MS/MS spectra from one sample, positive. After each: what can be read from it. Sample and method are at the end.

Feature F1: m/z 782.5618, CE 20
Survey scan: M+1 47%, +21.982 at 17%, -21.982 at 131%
43.055	23
146.980	106	C2H5NaO4P+
166.063	23
184.072	999
185.074	64
575.496	35
576.504	41
577.510	28
598.489	21
599.489	28
721.475	36
723.485	24
780.547	210
782.563	244	C42H82NNaO8P+ (precursor)
Assignment: Ion formula probably C42H82NNaO8P+. Another ion of the same compound would help confirm this. It comes off at 930 s.

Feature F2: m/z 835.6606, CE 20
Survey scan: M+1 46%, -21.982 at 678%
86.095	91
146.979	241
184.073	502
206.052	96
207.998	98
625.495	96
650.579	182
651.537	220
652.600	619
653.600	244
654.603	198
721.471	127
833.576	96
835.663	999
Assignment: Ion formula probably C47H93N2NaO6P+. This scan alone may not settle the call. It comes off at 930 s.

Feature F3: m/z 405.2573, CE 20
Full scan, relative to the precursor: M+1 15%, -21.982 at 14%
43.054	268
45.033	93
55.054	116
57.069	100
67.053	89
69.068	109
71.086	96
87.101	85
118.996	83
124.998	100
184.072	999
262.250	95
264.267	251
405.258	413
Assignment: Fragments with one fitting formula: 55.054 C4H7+, 45.033 C2H5O+, 43.054 C3H7+. No formula scored well. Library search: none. It comes off at 931 s.

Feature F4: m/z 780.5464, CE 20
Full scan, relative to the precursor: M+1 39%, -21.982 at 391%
86.096	69	C5H12N+
125.000	43
146.981	323	C2H5NaO4P+
184.072	999
465.231	48
479.338	35
575.499	114
576.502	46
597.482	91
598.483	70
600.489	35
626.585	41
723.484	35
780.546	650	C42H80NNaO8P+ (precursor)
Assignment: Ion formula probably C42H80NNaO8P+. Class: Glycerophospholipids. It comes off at 931 s.

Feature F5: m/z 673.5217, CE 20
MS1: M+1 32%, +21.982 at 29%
60.080	83	C3H10N+
86.094	106
146.982	46
154.051	46
184.072	999	C5H15NO4P+
184.094	77
185.074	62
326.847	40
371.113	50
401.931	42
562.242	47
577.508	78
578.515	43
673.525	180	C37H74N2O6P+ (precursor)
Assignment: Ion C37H74N2O6P+, likely [M+H]+ of C37H73N2O6P; structure open. This scan alone may not settle the call. It comes off at 931 s.

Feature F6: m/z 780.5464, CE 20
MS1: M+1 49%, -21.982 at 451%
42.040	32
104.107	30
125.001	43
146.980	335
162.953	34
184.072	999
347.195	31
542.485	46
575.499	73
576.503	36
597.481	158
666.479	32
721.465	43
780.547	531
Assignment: Ion formula probably C42H80NNaO8P+. Class: Glycerophospholipids. It comes off at 931 s.

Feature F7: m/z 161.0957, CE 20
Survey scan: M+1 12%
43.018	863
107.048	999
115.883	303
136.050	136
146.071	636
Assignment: Fragments with one fitting formula: 146.071 C8H8N3+, 43.018 C2H3O+. No formula scored well. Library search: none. It comes off at 932 s.

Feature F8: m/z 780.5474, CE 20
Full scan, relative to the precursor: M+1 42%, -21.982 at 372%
125.000	98
146.981	289	C2H5NaO4P+
184.072	999
185.076	65
239.234	60
467.255	76
575.499	129	C35H68NaO4+
577.516	80
597.479	117
598.486	76
721.473	113	C39H71NaO8P+ (C3H9N lost)
723.490	49	C39H73NaO8P+ (C3H7N lost)
751.571	53
780.546	768	C42H80NNaO8P+ (precursor)
Assignment: Ion formula probably C42H80NNaO8P+. Class: Glycerophospholipids. It comes off at 932 s.

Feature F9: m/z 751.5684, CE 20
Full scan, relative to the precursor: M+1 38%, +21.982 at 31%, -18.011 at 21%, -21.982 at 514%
57.076	166
146.981	138	C2H5NaO4P+
184.075	261	C12H10NO+
250.118	138
389.263	130
449.768	119
568.503	640	C36H67NNaO2+
569.506	246
570.520	123
621.445	119
651.539	109
725.558	355
727.564	138
751.568	999	C41H81N2NaO6P+ (precursor)
Assignment: Probably SM 36:2;O2, C41H81N2O6P, as [M+Na]+. It comes off at 932 s.

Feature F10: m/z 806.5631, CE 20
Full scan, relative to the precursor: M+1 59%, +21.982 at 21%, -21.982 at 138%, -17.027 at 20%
60.081	32
124.999	43	C2H6O4P+
146.980	164
184.072	999	C5H15NO4P+
198.956	42
306.155	37
414.250	34
506.350	37
575.498	32
625.511	62
625.568	35
626.580	38
804.546	79
806.563	368	C46H81NO8P+ (precursor)
Assignment: Tentatively the lipid PC 38:6 (C46H80NO8P, [M+H]+). This scan alone may not settle the call. It comes off at 933 s.

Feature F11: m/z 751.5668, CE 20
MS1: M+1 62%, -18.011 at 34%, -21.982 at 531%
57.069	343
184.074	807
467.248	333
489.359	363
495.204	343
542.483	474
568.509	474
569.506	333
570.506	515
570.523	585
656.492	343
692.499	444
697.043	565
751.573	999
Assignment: Ion formula probably C41H81N2NaO6P+. This scan alone may not settle the call. It comes off at 933 s.

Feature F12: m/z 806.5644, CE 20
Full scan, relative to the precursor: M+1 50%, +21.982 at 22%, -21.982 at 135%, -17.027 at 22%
43.057	45
124.998	66
125.096	41	C8H13O+
146.981	133
164.993	41	C4H6O5P+
184.073	999	C5H15NO4P+
185.078	85
519.287	42
522.361	45
625.518	72	C41H69O4+
626.581	72
780.548	62	C44H79NO8P+ (C2H2 lost)
804.543	99
806.564	544	C46H81NO8P+ (precursor)
Assignment: Ion C46H81NO8P+, likely [M+H]+ of C46H80NO8P; structure open. Class: Glycerophospholipids. It comes off at 933 s.

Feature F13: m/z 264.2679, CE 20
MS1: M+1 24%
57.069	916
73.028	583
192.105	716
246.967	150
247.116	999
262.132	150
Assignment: The ion is C18H34N+. Possibly formed in the source. Some main peaks are unassigned, so the spectrum may be mixed. It comes off at 933 s.

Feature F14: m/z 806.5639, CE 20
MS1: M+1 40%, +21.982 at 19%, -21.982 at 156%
45.033	47	C2H5O+
125.000	57	C2H6O4P+
146.982	142
184.072	999	C5H15NO4P+
185.076	81
263.236	51	C18H31O+
317.111	44
621.485	62
623.499	87
625.511	67
626.587	107	C42H76NO2+
788.562	45
804.549	157
806.567	347	C46H81NO8P+ (precursor)
Assignment: Ion C46H81NO8P+, likely [M+H]+ of C46H80NO8P; structure open. Class: Glycerophospholipids. It comes off at 934 s.

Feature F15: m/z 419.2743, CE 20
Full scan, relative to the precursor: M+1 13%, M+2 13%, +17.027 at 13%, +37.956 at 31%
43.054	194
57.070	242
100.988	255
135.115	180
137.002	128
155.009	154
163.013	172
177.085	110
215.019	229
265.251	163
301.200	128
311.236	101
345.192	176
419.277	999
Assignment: Fragments with one fitting formula: 57.070 C4H9+, 43.054 C3H7+. No formula scored well. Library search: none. It comes off at 934 s.

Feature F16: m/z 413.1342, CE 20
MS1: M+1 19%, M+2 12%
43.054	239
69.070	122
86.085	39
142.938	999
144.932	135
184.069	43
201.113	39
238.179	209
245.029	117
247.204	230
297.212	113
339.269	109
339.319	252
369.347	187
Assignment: Fragments with one fitting formula: 69.070 C5H9+, 43.054 C3H7+. No formula scored well. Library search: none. It comes off at 934 s.

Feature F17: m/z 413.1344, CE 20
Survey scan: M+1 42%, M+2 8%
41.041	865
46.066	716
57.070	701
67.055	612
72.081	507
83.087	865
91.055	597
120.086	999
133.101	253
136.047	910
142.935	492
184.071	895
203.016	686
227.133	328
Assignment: Fragments with one fitting formula: 133.101 C10H13+, 72.081 C4H10N+. No formula scored well. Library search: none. It comes off at 935 s.

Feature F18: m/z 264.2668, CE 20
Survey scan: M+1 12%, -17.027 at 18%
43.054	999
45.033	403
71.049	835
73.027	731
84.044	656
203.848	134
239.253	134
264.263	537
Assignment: Fragments with one fitting formula: 45.033 C2H5O+, 43.054 C3H7+. No formula scored well. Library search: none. It comes off at 936 s.

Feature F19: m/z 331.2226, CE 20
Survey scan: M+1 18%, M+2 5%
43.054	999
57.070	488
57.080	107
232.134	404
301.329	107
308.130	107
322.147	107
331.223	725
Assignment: Fragments with one fitting formula: 57.070 C4H9+, 43.054 C3H7+. No formula scored well. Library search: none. It comes off at 936 s.

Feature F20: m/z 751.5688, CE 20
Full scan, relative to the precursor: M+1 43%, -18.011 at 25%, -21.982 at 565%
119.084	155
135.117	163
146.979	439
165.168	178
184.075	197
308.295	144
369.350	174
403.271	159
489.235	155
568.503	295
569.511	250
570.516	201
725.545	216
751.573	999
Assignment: Ion formula probably C41H81N2NaO6P+. This scan alone may not settle the call. It comes off at 936 s.

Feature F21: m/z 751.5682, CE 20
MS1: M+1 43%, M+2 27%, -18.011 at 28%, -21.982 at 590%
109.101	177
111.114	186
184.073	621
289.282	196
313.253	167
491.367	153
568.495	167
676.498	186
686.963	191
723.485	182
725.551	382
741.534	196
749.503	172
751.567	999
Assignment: Ion formula probably C41H81N2NaO6P+. This scan alone may not settle the call. It comes off at 936 s.

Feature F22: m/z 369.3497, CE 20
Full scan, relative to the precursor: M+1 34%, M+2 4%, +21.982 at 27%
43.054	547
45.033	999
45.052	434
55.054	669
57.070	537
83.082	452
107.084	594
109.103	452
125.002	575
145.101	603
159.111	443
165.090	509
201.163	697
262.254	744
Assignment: Ion formula probably C27H45+. This spectrum alone may not be enough to confirm it. Some main peaks are unassigned, so the spectrum may be mixed. It comes off at 937 s.

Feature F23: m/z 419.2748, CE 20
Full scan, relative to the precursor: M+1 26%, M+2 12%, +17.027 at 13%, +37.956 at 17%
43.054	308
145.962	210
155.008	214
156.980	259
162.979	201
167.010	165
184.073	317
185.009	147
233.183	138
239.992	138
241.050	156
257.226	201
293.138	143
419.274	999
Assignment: Fragments with one fitting formula: 43.054 C3H7+. No formula scored well. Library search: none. It comes off at 937 s.

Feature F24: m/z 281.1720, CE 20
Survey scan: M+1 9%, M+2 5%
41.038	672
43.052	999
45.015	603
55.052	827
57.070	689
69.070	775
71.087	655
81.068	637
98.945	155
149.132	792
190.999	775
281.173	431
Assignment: Fragments with one fitting formula: 69.070 C5H9+, 57.070 C4H9+, 41.038 C3H5+. No formula scored well. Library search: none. It comes off at 937 s.

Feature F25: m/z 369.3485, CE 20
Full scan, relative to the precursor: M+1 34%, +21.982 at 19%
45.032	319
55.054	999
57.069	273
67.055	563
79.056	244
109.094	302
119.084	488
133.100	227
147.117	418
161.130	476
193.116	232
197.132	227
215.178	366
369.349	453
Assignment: Fragments with one fitting formula: 147.117 C11H15+, 133.100 C10H13+, 55.054 C4H7+. No formula scored well. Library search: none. It comes off at 937 s.

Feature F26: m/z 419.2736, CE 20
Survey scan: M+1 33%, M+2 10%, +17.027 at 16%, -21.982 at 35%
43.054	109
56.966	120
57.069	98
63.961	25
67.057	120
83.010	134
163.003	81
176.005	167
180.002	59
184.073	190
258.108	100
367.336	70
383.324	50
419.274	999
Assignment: Fragments with one fitting formula: 57.069 C4H9+, 43.054 C3H7+. No formula scored well. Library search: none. It comes off at 937 s.

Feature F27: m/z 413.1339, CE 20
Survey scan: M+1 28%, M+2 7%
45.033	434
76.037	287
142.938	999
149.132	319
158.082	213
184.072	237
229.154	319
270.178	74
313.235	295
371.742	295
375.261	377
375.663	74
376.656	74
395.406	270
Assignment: Fragments with one fitting formula: 149.132 C11H17+, 45.033 C2H5O+. No formula scored well. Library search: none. It comes off at 937 s.

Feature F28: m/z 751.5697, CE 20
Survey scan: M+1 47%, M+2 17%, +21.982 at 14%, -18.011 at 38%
146.980	204
147.117	188	C11H15+
324.013	188
542.491	274	C36H64NO2+
543.487	242
568.503	263	C36H67NNaO2+
569.505	655
570.511	199
598.486	360
692.499	204
694.501	215
721.476	204
726.548	354
751.566	999	C41H81N2NaO6P+ (precursor)
Assignment: Tentatively the lipid SM 36:2;O2 (C41H81N2O6P, [M+Na]+). This scan alone may not settle the call. It comes off at 937 s.

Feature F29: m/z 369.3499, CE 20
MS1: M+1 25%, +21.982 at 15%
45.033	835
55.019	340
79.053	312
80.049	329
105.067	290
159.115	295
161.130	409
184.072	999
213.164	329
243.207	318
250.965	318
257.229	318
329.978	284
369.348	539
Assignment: Fragments with one fitting formula: 80.049 C5H6N+, 45.033 C2H5O+. No formula scored well. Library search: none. It comes off at 938 s.

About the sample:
Organism: Homo sapiens
MS platform: Bruker TIMS tof MS
Material: urine
Extract: FASP residue (concentrate)
This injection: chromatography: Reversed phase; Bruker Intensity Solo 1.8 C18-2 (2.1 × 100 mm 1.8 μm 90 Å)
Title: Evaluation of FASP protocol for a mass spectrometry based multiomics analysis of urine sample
